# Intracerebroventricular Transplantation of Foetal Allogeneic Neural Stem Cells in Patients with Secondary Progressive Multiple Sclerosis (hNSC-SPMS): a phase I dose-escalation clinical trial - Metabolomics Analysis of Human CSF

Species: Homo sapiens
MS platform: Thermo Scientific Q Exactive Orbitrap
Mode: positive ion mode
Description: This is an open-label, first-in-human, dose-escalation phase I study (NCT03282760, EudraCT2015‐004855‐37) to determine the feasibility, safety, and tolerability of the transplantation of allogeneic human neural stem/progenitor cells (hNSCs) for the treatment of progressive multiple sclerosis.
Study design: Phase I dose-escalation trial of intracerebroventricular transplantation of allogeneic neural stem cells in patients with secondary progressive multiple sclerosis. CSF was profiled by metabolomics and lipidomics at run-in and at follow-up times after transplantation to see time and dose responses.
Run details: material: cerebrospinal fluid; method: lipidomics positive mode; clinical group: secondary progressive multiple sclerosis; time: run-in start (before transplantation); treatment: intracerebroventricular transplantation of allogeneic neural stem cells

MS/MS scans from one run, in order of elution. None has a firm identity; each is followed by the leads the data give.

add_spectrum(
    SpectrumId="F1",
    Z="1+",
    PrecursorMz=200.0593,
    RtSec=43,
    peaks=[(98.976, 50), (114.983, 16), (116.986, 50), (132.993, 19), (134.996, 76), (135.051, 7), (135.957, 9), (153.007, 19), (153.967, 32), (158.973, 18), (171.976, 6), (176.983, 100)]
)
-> Probably not a sample metabolite as such: calcium adduct ion, CaC8H13N2Na+. The spectrum may be mixed.

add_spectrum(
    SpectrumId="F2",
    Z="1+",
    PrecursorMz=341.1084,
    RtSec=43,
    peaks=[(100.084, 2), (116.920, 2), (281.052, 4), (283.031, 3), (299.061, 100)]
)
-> Likely siloxane background ion.

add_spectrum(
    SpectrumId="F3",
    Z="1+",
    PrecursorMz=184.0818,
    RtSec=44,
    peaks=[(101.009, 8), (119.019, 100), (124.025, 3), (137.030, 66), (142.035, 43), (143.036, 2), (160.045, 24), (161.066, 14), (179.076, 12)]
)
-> Probably not a sample metabolite as such: magnesium adduct ion, MgC7H14NO3+.

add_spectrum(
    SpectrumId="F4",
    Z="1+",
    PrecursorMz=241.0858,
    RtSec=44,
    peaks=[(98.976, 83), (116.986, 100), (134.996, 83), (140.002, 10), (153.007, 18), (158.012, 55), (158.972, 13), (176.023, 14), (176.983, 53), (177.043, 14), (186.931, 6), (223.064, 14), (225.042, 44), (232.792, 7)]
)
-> Probably not a sample metabolite as such: calcium adduct ion, CaC9H17N2O3+. The spectrum may be mixed.

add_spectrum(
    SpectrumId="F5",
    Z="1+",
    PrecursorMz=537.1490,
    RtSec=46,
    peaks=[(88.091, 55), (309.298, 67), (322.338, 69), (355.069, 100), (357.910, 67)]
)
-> Likely siloxane background ion. A better scan would help confirm this.

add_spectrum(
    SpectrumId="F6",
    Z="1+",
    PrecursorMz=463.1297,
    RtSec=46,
    peaks=[(55.044, 27), (91.058, 60, "C4H11S+"), (117.084, 31, "C5H10FN2+"), (167.055, 34, "C6H12FO2S+"), (205.229, 35), (223.064, 48), (225.043, 58), (299.061, 100), (359.028, 55, "C17H9F2N2O3S+")]
)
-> Best ion formula, uncertain: C23H22F3N2O3S+. Likely class: Organooxygen compounds.

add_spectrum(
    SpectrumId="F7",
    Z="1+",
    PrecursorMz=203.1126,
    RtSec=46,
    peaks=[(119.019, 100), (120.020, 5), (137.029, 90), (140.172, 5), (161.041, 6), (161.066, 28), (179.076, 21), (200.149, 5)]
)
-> Probably not a sample metabolite as such: magnesium adduct ion, MgC8H19O4+.

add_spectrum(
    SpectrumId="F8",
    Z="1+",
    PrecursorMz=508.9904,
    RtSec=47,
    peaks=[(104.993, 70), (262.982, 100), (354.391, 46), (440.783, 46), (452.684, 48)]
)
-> Likely inorganic or metal-containing ion.

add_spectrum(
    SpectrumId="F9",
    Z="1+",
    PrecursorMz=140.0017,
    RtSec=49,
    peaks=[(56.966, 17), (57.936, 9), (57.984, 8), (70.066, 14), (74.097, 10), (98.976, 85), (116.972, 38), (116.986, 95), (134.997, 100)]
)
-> Likely inorganic or metal-containing ion.

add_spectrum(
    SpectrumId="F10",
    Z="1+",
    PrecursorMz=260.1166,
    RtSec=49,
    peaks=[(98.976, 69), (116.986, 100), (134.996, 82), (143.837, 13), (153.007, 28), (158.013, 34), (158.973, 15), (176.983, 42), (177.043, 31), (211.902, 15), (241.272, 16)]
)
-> Probably not a sample metabolite as such: calcium adduct ion, CaC10H22NO4+.

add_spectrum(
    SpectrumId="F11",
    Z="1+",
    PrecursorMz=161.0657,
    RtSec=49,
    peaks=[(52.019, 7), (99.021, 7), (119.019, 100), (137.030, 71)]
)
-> Probably not a sample metabolite as such: magnesium adduct ion, MgC5H13O4+.

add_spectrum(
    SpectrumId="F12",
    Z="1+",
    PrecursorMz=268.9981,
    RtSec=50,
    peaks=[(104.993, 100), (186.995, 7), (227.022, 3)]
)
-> Probably not a sample metabolite as such: salt cluster ion, C6H9O6Na4+. A better scan would help confirm this.

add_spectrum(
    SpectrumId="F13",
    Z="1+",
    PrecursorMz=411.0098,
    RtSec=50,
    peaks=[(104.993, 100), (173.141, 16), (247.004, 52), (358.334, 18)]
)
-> Best ion formula, uncertain: C20H12O6PS+.

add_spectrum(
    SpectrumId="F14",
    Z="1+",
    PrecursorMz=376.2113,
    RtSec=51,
    peaks=[(61.046, 29), (70.064, 28), (76.015, 29), (135.081, 63, "C9H11O+"), (191.107, 100, "C12H15O2+ (*C(C)(C)c1ccc(OCC2CO2)cc1)"), (209.118, 45, "C12H17O3+ (*C(C)(C)c1ccc(OCC(O)CO)cc1)")]
)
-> [M+NH4]+ of C21H26O5, probably Bisphenol A (2,3-dihydroxypropyl) glycidyl ether, CC(C)(c1ccc(OCC(O)CO)cc1)c1ccc(OCC2CO2)cc1. Likely class: Benzene and substituted derivatives.
Ranked candidates for C21H26O5 [M+NH4]+: 0.85 Bisphenol A (2,3-dihydroxypropyl) glycidyl ether, CC(C)(c1ccc(OCC(O)CO)cc1)c1ccc(OCC2CO2)cc1; 0.15 not listed

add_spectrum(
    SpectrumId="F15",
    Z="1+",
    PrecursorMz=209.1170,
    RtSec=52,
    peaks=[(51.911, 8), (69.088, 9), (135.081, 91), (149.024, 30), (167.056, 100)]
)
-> Composition C12H17O3+; not identified further. Possibly formed in the source. The spectrum may be mixed.
